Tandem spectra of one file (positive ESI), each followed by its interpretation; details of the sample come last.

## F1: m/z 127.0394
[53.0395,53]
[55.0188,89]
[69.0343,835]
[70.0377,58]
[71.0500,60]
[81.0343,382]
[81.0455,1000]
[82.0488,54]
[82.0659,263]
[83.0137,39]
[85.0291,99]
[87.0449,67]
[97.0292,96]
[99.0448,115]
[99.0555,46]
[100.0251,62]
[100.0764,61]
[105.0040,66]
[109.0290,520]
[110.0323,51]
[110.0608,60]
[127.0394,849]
Composition C6H7O3+; not identified further. tR 0.7 min.
Fragment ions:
  127.0394: C6H7O3+ (precursor)
  109.0290: C6H5O2+
  99.0448: C5H7O2+
  97.0292: C5H5O2+
  85.0291: C4H5O2+
  81.0343: C5H5O+
  71.0500: C4H7O+
  69.0343: C4H5O+
  55.0188: C3H3O+
  53.0395: C4H5+

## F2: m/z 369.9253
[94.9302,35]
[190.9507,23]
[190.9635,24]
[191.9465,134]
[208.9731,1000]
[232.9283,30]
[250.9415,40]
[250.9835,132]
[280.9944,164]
Likely inorganic or metal-containing ion. tR 0.6 min.

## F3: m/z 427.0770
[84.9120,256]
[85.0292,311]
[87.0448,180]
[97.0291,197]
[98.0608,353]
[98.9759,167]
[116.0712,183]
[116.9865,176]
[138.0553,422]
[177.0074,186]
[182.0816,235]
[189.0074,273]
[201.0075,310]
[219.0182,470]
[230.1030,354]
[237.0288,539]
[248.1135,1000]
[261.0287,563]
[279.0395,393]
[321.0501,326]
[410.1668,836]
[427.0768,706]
By mass alone: 138.0553 C7H8NO2+, 116.0712 C5H10NO2+, 98.0608 C5H8NO+, 97.0291 C5H5O2+, 87.0448 C4H7O2+, 85.0292 C4H5O2+. No formula scored well. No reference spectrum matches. tR 0.7 min.

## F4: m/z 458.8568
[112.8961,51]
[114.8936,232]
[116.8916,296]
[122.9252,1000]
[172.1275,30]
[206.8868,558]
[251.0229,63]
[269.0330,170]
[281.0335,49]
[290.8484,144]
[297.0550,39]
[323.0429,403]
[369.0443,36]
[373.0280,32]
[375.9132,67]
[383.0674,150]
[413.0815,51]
Likely inorganic or metal-containing ion. A better scan would help confirm this. tR 0.6 min.

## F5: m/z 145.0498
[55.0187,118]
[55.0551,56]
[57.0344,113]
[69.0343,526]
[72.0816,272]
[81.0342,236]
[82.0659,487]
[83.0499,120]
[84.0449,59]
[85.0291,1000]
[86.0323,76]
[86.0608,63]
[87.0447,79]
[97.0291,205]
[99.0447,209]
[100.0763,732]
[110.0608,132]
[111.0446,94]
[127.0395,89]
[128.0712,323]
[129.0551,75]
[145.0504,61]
Composition C6H9O4+; not identified further. A better scan would help confirm this. tR 0.7 min.
Fragment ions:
  145.0504: C6H9O4+ (precursor)
  127.0395: C6H7O3+
  99.0447: C5H7O2+
  97.0291: C5H5O2+
  87.0447: C4H7O2+
  85.0291: C4H5O2+
  83.0499: C5H7O+
  81.0342: C5H5O+
  69.0343: C4H5O+
  57.0344: C3H5O+
  55.0551: C4H7+
  55.0187: C3H3O+

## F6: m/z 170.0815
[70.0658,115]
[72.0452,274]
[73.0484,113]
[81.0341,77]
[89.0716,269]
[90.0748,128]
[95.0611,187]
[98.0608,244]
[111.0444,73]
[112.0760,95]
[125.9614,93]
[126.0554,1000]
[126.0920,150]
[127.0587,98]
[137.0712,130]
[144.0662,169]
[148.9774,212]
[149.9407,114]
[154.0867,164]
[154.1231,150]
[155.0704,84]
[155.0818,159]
Likely formula C8H11NO3 ([M+H]+, ion C8H12NO3+). tR 0.2 min.
Fragment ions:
  144.0662: C6H10NO3+
  126.0920: C7H12NO+
  126.0554: C6H8NO2+
  112.0760: C6H10NO+
  111.0444: C6H7O2+
  98.0608: C5H8NO+
  81.0341: C5H5O+
  72.0452: C3H6NO+
  70.0658: C4H8N+

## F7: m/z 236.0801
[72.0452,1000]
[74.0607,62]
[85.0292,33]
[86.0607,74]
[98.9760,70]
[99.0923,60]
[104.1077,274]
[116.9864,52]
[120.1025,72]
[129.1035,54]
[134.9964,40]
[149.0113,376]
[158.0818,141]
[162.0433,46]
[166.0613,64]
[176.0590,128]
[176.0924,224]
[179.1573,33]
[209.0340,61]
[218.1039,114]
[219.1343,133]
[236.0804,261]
Mass differences fit C2H4O2 to 176.0590. By mass alone: 158.0818 C7H12NO3+, 129.1035 C6H13N2O+, 120.1025 C5H14NO2+, 104.1077 C5H14NO+, 99.0923 C5H11N2+, 86.0607 C4H8NO+, 74.0607 C3H8NO+, 72.0452 C3H6NO+. Commonly read as 104.1077 (choline), though other structures fit. No formula scored well. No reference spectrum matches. tR 0.7 min.

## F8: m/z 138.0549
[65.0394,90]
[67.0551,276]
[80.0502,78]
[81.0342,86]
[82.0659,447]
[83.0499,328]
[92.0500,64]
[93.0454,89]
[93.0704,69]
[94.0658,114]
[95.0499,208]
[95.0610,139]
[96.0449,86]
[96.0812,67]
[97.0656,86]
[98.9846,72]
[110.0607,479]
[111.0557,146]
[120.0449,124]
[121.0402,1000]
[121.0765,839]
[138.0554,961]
Ion formula probably C7H8NO2+. tR 0.0 min.

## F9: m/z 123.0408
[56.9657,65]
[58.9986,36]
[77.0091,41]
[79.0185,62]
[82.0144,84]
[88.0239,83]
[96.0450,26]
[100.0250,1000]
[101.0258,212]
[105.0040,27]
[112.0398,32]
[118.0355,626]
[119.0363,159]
Likely magnesium adduct ion: MgC4H7N2O+. tR 0.6 min.

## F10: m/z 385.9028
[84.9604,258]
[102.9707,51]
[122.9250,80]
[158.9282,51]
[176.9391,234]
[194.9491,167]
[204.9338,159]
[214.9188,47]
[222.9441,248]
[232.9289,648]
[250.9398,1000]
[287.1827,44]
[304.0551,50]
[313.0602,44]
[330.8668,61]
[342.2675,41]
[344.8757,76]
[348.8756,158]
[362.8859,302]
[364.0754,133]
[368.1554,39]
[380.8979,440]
Likely inorganic or metal-containing ion. tR 0.6 min.

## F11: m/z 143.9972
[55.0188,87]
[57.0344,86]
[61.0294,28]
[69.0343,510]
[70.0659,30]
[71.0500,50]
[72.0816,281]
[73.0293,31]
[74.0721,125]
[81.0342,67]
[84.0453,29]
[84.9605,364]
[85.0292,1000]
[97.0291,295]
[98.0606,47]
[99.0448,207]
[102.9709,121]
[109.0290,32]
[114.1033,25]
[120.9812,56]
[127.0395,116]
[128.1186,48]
By mass alone: 97.0291 C5H5O2+, 81.0342 C5H5O+, 69.0343 C4H5O+. No formula scored well. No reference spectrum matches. tR 0.7 min.

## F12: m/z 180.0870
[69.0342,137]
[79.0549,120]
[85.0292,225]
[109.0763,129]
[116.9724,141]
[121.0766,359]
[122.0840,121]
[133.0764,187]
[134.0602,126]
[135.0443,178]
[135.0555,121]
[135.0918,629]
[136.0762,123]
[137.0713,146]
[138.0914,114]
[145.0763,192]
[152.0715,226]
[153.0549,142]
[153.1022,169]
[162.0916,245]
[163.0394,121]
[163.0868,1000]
Ion formula probably C6H14NO5+. Much of the strong signal is not assigned to this ion. tR 0.1 min.

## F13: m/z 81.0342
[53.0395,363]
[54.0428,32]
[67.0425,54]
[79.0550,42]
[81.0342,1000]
Ion formula probably C5H5O+. tR 0.2 min.
Fragment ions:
  81.0342: C5H5O+ (precursor)
  53.0395: C4H5+

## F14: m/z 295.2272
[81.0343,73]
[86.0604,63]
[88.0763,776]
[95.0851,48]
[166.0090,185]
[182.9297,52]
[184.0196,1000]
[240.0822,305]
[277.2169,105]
Mass differences fit H2O to 277.2169. By mass alone: 88.0763 C4H10NO+, 86.0604 C4H8NO+, 81.0343 C5H5O+. No formula scored well. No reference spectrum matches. tR 0.4 min.

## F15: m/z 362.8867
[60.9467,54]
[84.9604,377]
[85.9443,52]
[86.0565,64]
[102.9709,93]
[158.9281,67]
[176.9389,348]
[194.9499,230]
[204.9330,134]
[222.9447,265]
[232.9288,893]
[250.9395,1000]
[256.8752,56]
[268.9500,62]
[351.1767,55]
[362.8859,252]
Likely inorganic or metal-containing ion. tR 0.6 min.

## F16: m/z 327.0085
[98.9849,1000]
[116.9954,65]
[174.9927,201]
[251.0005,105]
Ion formula probably C9H19Cl3O4P+. tR 0.1 min.

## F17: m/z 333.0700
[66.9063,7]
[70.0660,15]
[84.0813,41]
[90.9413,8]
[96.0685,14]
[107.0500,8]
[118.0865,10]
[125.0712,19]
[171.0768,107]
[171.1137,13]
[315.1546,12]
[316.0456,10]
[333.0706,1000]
Likely formula C10H18N2O8 ([M+K]+, ion C10H18KN2O8+). Another ion of the same compound would help confirm this. tR 0.7 min.
Fragment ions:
  333.0706: C10H18KN2O8+ (precursor)
  316.0456: C10H15KNO8+
  171.1137: C8H15N2O2+
  171.0768: C7H11N2O3+
  125.0712: C6H9N2O+
  118.0865: C5H12NO2+
  107.0500: C7H7O+
  84.0813: C5H10N+
  70.0660: C4H8N+

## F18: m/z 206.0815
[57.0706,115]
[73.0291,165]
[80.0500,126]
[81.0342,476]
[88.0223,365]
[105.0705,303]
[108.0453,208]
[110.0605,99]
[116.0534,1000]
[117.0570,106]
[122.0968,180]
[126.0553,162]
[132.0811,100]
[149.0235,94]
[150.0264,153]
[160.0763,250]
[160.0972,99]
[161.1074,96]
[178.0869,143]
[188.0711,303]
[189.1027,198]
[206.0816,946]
Composition C11H12NO3+; not identified further. tR 0.1 min.
Fragment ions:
  206.0816: C11H12NO3+ (precursor)
  188.0711: C11H10NO2+
  178.0869: C10H12NO2+
  160.0763: C10H10NO+
  149.0235: C8H5O3+
  132.0811: C9H10N+
  126.0553: C6H8NO2+
  122.0968: C8H12N+
  110.0605: C6H8NO+
  108.0453: C6H6NO+
  105.0705: C8H9+
  81.0342: C5H5O+
  80.0500: C5H6N+
  73.0291: C3H5O2+

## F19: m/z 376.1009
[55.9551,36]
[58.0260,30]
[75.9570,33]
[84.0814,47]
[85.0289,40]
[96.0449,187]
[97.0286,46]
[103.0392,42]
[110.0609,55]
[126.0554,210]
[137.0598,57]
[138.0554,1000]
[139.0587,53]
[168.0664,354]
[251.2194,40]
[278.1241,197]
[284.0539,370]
Tentative formulas, best first: C22H18NO3S+ (76% of fragment height); C11H23NO11P+ (79% of fragment height); C13H23KNO9+ (79% of fragment height). Assuming C22H18NO3S+: assigned ions: 284.0539 C19H10NS+, 168.0664 C8H10NO3+, 138.0554 C7H8NO2+, 137.0598 C8H9O2+, 126.0554 C6H8NO2+, 110.0609 C6H8NO+, 103.0392 C4H7O3+, 97.0286 C5H5O2+, 96.0449 C5H6NO+. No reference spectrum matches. tR 0.5 min.

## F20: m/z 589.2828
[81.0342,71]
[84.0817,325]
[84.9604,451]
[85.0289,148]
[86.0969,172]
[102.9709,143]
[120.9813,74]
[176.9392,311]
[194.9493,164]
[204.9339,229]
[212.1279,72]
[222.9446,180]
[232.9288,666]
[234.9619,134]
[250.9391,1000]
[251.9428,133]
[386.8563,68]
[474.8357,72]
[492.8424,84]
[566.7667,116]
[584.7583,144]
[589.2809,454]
By mass alone: 86.0969 C5H12N+, 85.0289 C4H5O2+, 84.0817 C5H10N+, 81.0342 C5H5O+. Commonly read as 86.0969 (leucine or isoleucine immonium), 84.0817 (lysine or pipecolate immonium), though other structures fit. No formula scored well. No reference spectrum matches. tR 0.6 min.

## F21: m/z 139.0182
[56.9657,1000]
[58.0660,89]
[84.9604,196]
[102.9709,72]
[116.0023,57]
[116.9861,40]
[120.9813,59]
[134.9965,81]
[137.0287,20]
Likely inorganic or metal-containing ion. A better scan would help confirm this. tR 0.6 min.

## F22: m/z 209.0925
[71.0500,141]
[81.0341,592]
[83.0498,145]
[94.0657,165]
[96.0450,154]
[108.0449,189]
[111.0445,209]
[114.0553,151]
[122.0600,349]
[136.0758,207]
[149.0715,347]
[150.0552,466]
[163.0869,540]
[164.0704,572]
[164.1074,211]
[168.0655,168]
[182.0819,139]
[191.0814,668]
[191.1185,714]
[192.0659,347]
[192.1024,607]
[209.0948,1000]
Mass differences fit H2O to 191.0814, CH3NO to 164.0704, CH2O2 to 163.0869, C2H4O2 to 149.0715. By mass alone: 149.0715 C8H9N2O+, 114.0553 C5H8NO2+, 111.0445 C6H7O2+, 108.0449 C6H6NO+, 96.0450 C5H6NO+, 94.0657 C6H8N+, 83.0498 C5H7O+, 81.0341 C5H5O+, 71.0500 C4H7O+. No formula scored well. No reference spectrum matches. tR 0.1 min.

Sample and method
Species: Cyrtopodium glutiniferum
Mass spectrometer: Q Exactive Plus
Preparation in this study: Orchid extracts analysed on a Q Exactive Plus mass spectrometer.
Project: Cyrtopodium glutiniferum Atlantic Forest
